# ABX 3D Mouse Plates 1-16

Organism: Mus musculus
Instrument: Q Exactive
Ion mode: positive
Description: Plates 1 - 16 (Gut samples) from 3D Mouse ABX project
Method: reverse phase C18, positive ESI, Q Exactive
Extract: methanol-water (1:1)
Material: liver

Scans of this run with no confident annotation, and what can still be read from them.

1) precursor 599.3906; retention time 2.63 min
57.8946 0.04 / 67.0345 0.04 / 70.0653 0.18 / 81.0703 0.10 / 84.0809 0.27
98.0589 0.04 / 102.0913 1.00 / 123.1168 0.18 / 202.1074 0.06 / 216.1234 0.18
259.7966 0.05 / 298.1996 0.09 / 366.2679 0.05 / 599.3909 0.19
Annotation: Fragments with one fitting formula: 123.1168 C9H15+, 102.0913 C5H12NO+, 84.0809 C5H10N+, 81.0703 C6H9+, 70.0653 C4H8N+. Commonly read as 84.0809 (lysine or pipecolate immonium), 70.0653 (proline immonium), though other structures fit.

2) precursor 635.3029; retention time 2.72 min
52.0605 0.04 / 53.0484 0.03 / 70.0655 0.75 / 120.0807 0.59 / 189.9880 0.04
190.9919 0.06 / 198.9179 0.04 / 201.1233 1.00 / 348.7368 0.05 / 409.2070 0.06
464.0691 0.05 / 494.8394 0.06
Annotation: Fragments with one fitting formula: 120.0807 C8H10N+, 70.0655 C4H8N+. Commonly read as 120.0807 (phenylalanine immonium), 70.0655 (proline immonium), though other structures fit.

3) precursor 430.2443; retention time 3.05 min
70.0655 0.03 / 81.0701 0.09 [C6H9+] / 84.0808 0.08 [C5H10N+ tetrahydropyridinium (piperidine type)] / 86.0965 0.03 / 99.0442 0.08 [C5H7O2+]
102.0915 0.08 [C5H12NO+] / 110.0716 0.02 / 115.0392 0.10 [C5H7O3+ from *C(=O)CCC(=O)OC] / 123.1170 0.23 [C9H15+] / 159.0655 0.30 [C7H11O4+ from *CCOC(=O)CCC(=O)OC]
176.0922 0.03 / 216.1235 1.00 [C10H18NO4+] / 217.1264 0.05 / 242.1393 0.02 / 298.2010 0.02
430.2440 0.20 [C21H36NO8+ precursor]
Annotation: [M+H]+ of C21H35NO8, probably COC(=O)CCC(=O)OCCN1C(C)(C)CC(OC(=O)CCC(=O)OC)CC1(C)C. Class: Carboxylic acids and derivatives. Estimated probability 0.78.
Candidates for C21H35NO8 [M+H]+, with the chance of each: COC(=O)CCC(=O)OCCN1C(C)(C)CC(OC(=O)CCC(=O)OC)CC1(C)C 0.78 | something else 0.22

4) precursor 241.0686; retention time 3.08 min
58.8904 0.05 / 155.9090 0.06 / 159.0653 0.44 [C7H11O4+] / 181.0473 1.00 [C7H10NaO4+] / 241.0687 0.75 [C9H14NaO6+ precursor]
Annotation: [M+Na]+ of C9H14O6; best candidate, uncertain: triacetin, CC(=O)OCC(COC(C)=O)OC(C)=O. Estimated probability 0.58.
Candidates for C9H14O6 [M+Na]+, with the chance of each: triacetin, CC(=O)OCC(COC(C)=O)OC(C)=O 0.58 | dimethyl 3-acetyloxypentanedioate, COC(=O)CC(CC(=O)OC)OC(C)=O 0.04 | something else 0.38

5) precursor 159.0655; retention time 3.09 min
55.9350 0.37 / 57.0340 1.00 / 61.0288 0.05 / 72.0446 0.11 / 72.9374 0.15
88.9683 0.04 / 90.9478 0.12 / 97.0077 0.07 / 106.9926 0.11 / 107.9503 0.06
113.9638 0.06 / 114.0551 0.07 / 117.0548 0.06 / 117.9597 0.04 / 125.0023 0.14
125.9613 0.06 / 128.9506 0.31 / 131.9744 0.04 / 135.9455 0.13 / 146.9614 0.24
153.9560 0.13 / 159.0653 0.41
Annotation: Tentative composition C7H11O4+. Possibly formed in the source.

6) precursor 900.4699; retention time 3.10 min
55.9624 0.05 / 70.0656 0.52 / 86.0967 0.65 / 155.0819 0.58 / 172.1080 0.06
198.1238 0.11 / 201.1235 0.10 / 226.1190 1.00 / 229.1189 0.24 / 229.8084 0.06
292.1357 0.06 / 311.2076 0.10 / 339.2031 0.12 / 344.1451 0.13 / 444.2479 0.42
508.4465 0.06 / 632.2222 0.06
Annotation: Fragments with one fitting formula: 172.1080 C7H14N3O2+, 155.0819 C7H11N2O2+, 86.0967 C5H12N+, 70.0656 C4H8N+. Commonly read as 86.0967 (leucine or isoleucine immonium), 70.0656 (proline immonium), though other structures fit.

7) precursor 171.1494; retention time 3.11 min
55.0546 0.08 [C4H7+] / 72.0447 0.71 [C3H6NO+] / 83.0856 0.19 [C6H11+] / 89.0711 0.98 [C3H9N2O+] / 89.9401 0.02
91.9306 0.02 / 92.0497 0.03 / 125.9608 0.03 / 130.9667 0.06 / 148.9776 0.17
171.1493 1.00 [C9H19N2O+ precursor]
Annotation: C9H19N2O+; most likely C9H18N2O as [M+H]+. No structure assigned. Estimated probability 0.90.
Candidates for C9H18N2O [M+H]+, with the chance of each: 3-Cyclohexyl-1,1-dimethylurea, CN(C)C(=O)NC1CCCCC1 0.28 | something else 0.72

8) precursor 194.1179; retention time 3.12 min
58.0656 0.23 [C3H8N+] / 107.0490 0.04 [C7H7O+] / 135.0441 0.72 [C8H7O2+] / 136.0478 0.02 / 194.1177 1.00 [C11H16NO2+ precursor]
Annotation: [M]+ of C11H16NO2; best candidate, uncertain: (4-carboxyphenyl)methyl-trimethylazanium, C[N+](C)(C)Cc1ccc(C(=O)O)cc1. Estimated probability 0.58.
Candidates for C11H16NO2 [M]+, with the chance of each: (4-carboxyphenyl)methyl-trimethylazanium, C[N+](C)(C)Cc1ccc(C(=O)O)cc1 0.58 | (3-carboxyphenyl)methyl-trimethylazanium, C[N+](C)(C)Cc1cccc(C(=O)O)c1 0.06 | something else 0.36
